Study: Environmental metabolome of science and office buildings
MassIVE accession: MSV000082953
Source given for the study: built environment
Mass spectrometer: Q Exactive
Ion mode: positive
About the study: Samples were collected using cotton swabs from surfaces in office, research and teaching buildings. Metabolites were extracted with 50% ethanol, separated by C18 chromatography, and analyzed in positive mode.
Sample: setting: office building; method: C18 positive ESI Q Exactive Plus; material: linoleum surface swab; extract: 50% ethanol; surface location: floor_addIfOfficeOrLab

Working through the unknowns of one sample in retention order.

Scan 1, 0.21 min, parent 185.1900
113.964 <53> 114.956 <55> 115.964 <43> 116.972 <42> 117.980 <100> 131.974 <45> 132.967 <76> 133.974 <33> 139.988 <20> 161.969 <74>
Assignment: Likely inorganic or metal-containing ion.

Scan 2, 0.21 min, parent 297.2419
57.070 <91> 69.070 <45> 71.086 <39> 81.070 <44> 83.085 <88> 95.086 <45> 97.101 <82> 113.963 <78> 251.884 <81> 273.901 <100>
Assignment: Ion formula C18H33O3+; adduct and structure open.

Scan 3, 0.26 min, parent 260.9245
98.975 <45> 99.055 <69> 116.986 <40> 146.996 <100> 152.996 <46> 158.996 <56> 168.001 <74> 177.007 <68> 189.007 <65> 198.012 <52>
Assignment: Not annotated.

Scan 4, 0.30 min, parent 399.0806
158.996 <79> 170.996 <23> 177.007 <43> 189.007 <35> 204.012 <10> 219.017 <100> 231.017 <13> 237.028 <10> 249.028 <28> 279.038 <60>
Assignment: Likely metal adduct ion.

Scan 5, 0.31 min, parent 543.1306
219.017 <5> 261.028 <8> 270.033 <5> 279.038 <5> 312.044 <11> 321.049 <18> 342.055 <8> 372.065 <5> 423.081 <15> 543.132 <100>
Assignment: Not annotated.

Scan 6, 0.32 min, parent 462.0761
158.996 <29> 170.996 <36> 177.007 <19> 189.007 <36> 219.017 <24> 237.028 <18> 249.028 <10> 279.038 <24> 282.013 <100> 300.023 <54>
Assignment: Precursor loses C6H10O5 to 300.023, C6H12O6 to 282.013.

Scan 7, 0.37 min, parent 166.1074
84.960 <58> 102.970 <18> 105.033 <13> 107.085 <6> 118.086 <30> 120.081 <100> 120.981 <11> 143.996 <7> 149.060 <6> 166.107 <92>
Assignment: Ion formula probably C6H16NO4+. Another ion of the same compound would help confirm this. Much of the strong signal is not assigned to this ion.

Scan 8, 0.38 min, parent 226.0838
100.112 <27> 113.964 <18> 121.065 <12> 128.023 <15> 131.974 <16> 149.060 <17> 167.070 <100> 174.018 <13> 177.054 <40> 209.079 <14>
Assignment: By mass alone: 121.065 C8H9O+, 100.112 C6H14N+. Ranked ion formulas (unconfirmed): C7H17NO5P+ (68% of fragment height).

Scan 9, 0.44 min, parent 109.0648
53.039 <11> [C4H5+ (C3H4O lost)] 67.054 <33> [C5H7+ (C2H2O lost)] 77.999 <7> 79.054 <18> [C6H7+ (CH2O lost)] 81.033 <26> [C5H5O+ (C2H4 lost)] 81.070 <36> [C6H9+ (CO lost)] 86.006 <9> 87.004 <100> 96.009 <15> 109.065 <59> [C7H9O+ (precursor)]
Assignment: Ion C7H9O+, likely [M+H]+ of C7H8O; structure open. A better scan would help confirm this.

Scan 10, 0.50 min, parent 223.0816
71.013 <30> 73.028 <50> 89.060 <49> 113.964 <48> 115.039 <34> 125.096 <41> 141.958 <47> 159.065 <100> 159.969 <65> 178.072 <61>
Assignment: Ion C8H15O7+, likely [M+H]+ of C8H14O7; structure open.

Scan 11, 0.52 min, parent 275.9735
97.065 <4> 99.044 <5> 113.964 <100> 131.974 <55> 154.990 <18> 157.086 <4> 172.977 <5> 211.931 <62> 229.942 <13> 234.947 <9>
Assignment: Likely inorganic or metal-containing ion.

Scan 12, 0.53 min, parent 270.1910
57.034 <18> [C3H5O+] 87.044 <22> [C4H7O2+] 89.060 <69> [C4H9O2+] 101.060 <50> [C5H9O2+] 103.039 <21> [C4H7O3+] 107.070 <18> [C4H11O3+] 133.086 <31> [C6H13O3+] 145.086 <18> [C7H13O3+] 175.096 <14> [C8H15O4+ (C3H13NO2 lost)] 225.133 <100> [C9H21O6+ (C2H7N lost)]
Assignment: Ion formula probably C11H28NO6+. The call may need more than this one scan.
Chance of each structure for C11H24O6 [M+NH4]+: 2,5,8,11,14-Pentaoxahexadecan-16-ol, COCCOCCOCCOCCOCCO, p=0.38; not listed, p=0.62

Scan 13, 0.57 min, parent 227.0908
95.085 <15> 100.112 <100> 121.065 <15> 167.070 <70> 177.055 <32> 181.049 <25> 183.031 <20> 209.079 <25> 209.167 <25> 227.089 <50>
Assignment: Precursor loses C2H6O to 181.049, C2H4O2 to 167.070. By mass alone: 121.065 C8H9O+, 95.085 C7H11+.

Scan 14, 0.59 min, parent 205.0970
60.045 <12> [C2H6NO+] 76.076 <17> 81.070 <10> [C6H9+] 109.065 <8> [C7H9O+ (C4H4N2O lost)] 141.091 <16> 146.060 <46> [C9H8NO+ (C2H5NO lost)] 169.086 <15> 171.065 <8> 188.070 <100> [C11H10NO2+ (NH3 lost)] 188.127 <7>
Assignment: Likely Tryptophan, NC(Cc1c[nH]c2ccccc12)C(=O)O (C11H12N2O2, [M+H]+).
Chance of each structure for C11H12N2O2 [M+H]+: Tryptophan, NC(Cc1c[nH]c2ccccc12)C(=O)O, p=0.78; 2-(1H-indol-3-ylmethylamino)acetic acid, O=C(O)CNCc1c[nH]c2ccccc12, p=0.17; not listed, p=0.05

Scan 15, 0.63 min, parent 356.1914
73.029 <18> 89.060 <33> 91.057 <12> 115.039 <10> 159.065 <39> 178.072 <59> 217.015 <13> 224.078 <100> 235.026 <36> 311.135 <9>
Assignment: Ion formula probably C14H30NO9+. A better scan would help confirm this.

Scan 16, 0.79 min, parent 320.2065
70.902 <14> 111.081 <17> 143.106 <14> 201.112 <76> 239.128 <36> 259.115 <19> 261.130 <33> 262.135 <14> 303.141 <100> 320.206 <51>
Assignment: Ion formula probably C15H30NO6+. A better scan would help confirm this.

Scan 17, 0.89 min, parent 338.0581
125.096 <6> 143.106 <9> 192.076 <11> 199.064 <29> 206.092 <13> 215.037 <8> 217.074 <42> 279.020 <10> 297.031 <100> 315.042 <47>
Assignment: Unknown.

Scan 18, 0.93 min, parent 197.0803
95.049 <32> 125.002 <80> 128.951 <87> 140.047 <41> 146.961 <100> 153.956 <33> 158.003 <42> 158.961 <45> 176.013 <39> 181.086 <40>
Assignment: Ion C10H13O4+, likely [M+H]+ of C10H12O4; structure open. Much of the strong signal is not assigned to this ion.

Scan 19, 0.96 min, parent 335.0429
127.039 <2> 137.060 <4> 167.070 <4> 168.073 <3> 228.980 <40> [C8H5O6S+] 273.006 <100> [C10H9O7S+ (C2H6O2 lost)] 274.009 <7>
Assignment: Ion C12H15O9S+, likely [M+H]+ of C12H14O9S; structure open. Class: Benzene and substituted derivatives.
Chance of each structure for C12H14O9S [M+H]+: 3,5-bis(2-hydroxyethoxycarbonyl)benzenesulfonic acid, O=C(OCCO)c1cc(C(=O)OCCO)cc(S(=O)(=O)O)c1, p=0.44; 3-[2-(2-hydroxyethoxy)ethoxycarbonyl]-5-sulfobenzoic acid, O=C(O)c1cc(C(=O)OCCOCCO)cc(S(=O)(=O)O)c1, p=0.08; not listed, p=0.48

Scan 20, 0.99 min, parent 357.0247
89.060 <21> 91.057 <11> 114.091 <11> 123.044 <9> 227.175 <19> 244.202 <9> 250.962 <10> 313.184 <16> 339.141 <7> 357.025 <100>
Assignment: By mass alone: 123.044 C7H7O2+, 114.091 C6H12NO+, 89.060 C4H9O2+.

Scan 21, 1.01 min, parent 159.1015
55.935 <13> 81.070 <18> [C6H9+ (C2H6O3 lost)] 95.085 <22> [C7H11+ (CH2O2 + H2O lost)] 97.065 <100> [C6H9O+ (C2H6O2 lost)] 99.080 <19> [C6H11O+ (C2H4O2 lost)] 113.964 <27> 123.080 <16> [C8H11O+ (2 H2O lost)] 131.974 <20> 141.091 <71> [C8H13O2+ (H2O lost)] 146.961 <13>
Assignment: Ion C8H15O3+, likely [M+H]+ of C8H14O3; structure open. A better scan would help confirm this.

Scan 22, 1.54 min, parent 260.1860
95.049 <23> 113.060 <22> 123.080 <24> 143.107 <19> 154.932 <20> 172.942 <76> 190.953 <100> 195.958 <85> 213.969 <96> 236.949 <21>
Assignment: Ion formula probably C13H26NO4+. Much of the strong signal is not assigned to this ion.

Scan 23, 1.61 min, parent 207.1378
55.018 <52> [C3H3O+] 121.065 <45> [C8H9O+ (C5H10O lost)] 123.080 <49> [C8H11O+ (C5H8O lost)] 149.060 <45> [C9H9O2+ (C4H10 lost)] 151.075 <45> [C9H11O2+ (C4H8 lost)] 169.049 <65> 177.054 <100> 178.062 <85> 186.965 <64> 194.057 <97>
Assignment: Ion formula C13H19O2+; adduct and structure open. A better scan would help confirm this.

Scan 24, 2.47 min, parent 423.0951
123.044 <10> [C7H7O2+] 139.039 <15> [C7H7O3+] 165.054 <4> [C9H9O3+] 228.980 <23> [C8H5O6S+] 273.006 <37> [C10H9O7S+] 274.009 <3> 291.086 <7> [C15H15O6+] 361.058 <100> [C14H17O9S+ from *CCOC(=O)c1cc(C(=O)OCCOCCO)cc(S(=O)(=O)O)c1] 362.062 <10>
Assignment: Likely O=C(OCCOCCO)c1cc(C(=O)OCCOCCO)cc(S(=O)(=O)O)c1 (C16H22O11S, [M+H]+). Class: Benzene and substituted derivatives.
Chance of each structure for C16H22O11S [M+H]+: O=C(OCCOCCO)c1cc(C(=O)OCCOCCO)cc(S(=O)(=O)O)c1, p=0.74; not listed, p=0.26

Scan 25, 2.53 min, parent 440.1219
228.980 <7> [C8H5O6S+] 273.006 <21> 361.058 <100> [C14H17O9S+ from *CCOC(=O)c1cc(C(=O)OCCOCCO)cc(S(=O)(=O)O)c1] 362.062 <11> 423.097 <4>
Assignment: Likely O=C(OCCOCCO)c1cc(C(=O)OCCOCCO)cc(S(=O)(=O)O)c1 (C16H22O11S, [M+NH4]+).
Chance of each structure for C16H22O11S [M+NH4]+: O=C(OCCOCCO)c1cc(C(=O)OCCOCCO)cc(S(=O)(=O)O)c1, p=0.75; not listed, p=0.25

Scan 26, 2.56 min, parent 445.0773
205.048 <2> [C9H10NaO4+] 234.967 <2> 250.962 <6> 283.165 <12> 294.988 <5> [C10H8NaO7S+] 339.014 <48> [C12H12NaO8S+] 340.017 <3> 357.024 <2> 383.039 <3> [C14H16NaO9S+ (C2H6O2 lost)] 445.077 <100> [C16H22NaO11S+ (precursor)]
Assignment: Tentatively O=C(OCCOCCO)c1cc(C(=O)OCCOCCO)cc(S(=O)(=O)O)c1 (C16H22O11S, [M+Na]+). Another ion of the same compound would help confirm this.

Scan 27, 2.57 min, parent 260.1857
95.049 <46> [C6H7O+] 95.085 <62> [C7H11+] 97.065 <60> [C6H9O+] 99.044 <53> [C5H7O2+] 111.080 <50> [C7H11O+] 114.091 <100> 123.080 <85> [C8H11O+] 179.106 <47> [C11H15O2+ (C2H11NO2 lost)] 225.112 <65> 243.122 <76>
Assignment: Ion formula probably C13H26NO4+.

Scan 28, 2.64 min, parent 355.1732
59.049 <5> [C3H7O+] 114.091 <20> 123.044 <7> [C7H7O2+] 131.034 <14> [C5H7O4+] 131.070 <12> [C6H11O3+] 181.049 <5> [C9H9O4+] 227.176 <5> 337.161 <11> [C16H26NaO6+ (H2O lost)] 338.244 <5> 355.172 <100> [C16H28NaO7+ (precursor)]
Assignment: Ion C16H28NaO7+, likely [M+Na]+ of C16H28O7; structure open. A better scan would help confirm this.

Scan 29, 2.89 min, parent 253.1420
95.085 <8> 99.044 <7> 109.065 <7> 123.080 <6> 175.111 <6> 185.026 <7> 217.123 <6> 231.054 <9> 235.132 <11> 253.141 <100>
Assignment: Precursor loses H2O to 235.132. By mass alone: 123.080 C8H11O+, 109.065 C7H9O+, 99.044 C5H7O2+, 95.085 C7H11+.

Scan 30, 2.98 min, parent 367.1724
95.049 <2> [C6H7O+] 99.044 <2> [C5H7O2+] 109.065 <2> [C7H9O+] 211.093 <2> [C9H16NaO4+] 234.123 <4> 267.157 <3> [C13H24NaO4+] 309.166 <8> [C15H26NaO5+ (C2H2O2 lost)] 349.162 <6> [C17H26NaO6+ (H2O lost)] 349.199 <5> 367.171 <100> [C17H28NaO7+ (precursor)]
Assignment: Ion C17H28NaO7+, likely [M+Na]+ of C17H28O7; structure open. A better scan would help confirm this.

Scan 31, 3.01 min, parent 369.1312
83.049 <11> [C5H7O+] 98.984 <8> 125.096 <4> 153.091 <9> [C9H13O2+] 199.036 <100> [C10H8NaO3+] 200.040 <4> 351.120 <87> [C19H20NaO5+ (H2O lost)] 351.174 <6> 351.211 <11> 352.123 <7>
Assignment: Ion formula probably C19H22NaO6+. Another ion of the same compound would help confirm this.

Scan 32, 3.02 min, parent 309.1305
99.044 <5> [C5H7O2+] 107.085 <3> [C8H11+] 109.065 <4> [C7H9O+] 123.080 <4> [C8H11O+] 211.075 <11> 225.091 <4> 251.125 <5> [C12H20NaO4+ (C2H2O2 lost)] 267.156 <7> 291.158 <5> 309.130 <100> [C14H22NaO6+ (precursor)]
Assignment: Ion C14H22NaO6+, likely [M+Na]+ of C14H22O6; structure open. Class: Benzene and substituted derivatives. A better scan would help confirm this.
Chance of each structure for C14H22O6 [M+Na]+: COc1cc(CCCO)cc(OC)c1OC(CO)CO, p=0.46; not listed, p=0.54

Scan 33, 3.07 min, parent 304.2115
69.034 <4> 99.044 <5> [C5H7O2+] 107.086 <2> 113.060 <100> [C6H9O2+] 114.063 <4> 125.096 <3> 137.060 <3> 139.039 <3> 181.049 <5> 251.127 <3>
Assignment: Ion C15H30NO5+, likely [M+NH4]+ of C15H26O5; structure open.

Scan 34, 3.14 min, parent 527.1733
140.047 <2> 151.039 <4> [C8H7O3+] 153.054 <4> [C8H9O3+] 155.070 <3> 181.049 <100> [C9H9O4+] 182.053 <5> 185.081 <13> [C9H13O4+] 199.060 <6> [C9H11O5+] 325.091 <6> [C15H17O8+] 343.102 <3>
Assignment: Tentatively COc1cc(C(=O)OCC2OC(Oc3cc(OC)c(OC)c(OC)c3)C(O)C(O)C2O)cc(OC)c1O or a related isomer (C24H30O13, [M+H]+). Class: Tannins.
Chance of each structure for C24H30O13 [M+H]+: COc1cc(C(=O)OCC2OC(Oc3cc(OC)c(OC)c(OC)c3)C(O)C(O)C2O)cc(OC)c1O, p=0.12; COc1cc(OC)c(OC2OC(COC(=O)c3cc(OC)c(O)c(OC)c3)C(O)C(O)C2O)c(OC)c1 (in silico), p=0.04; not listed, p=0.84
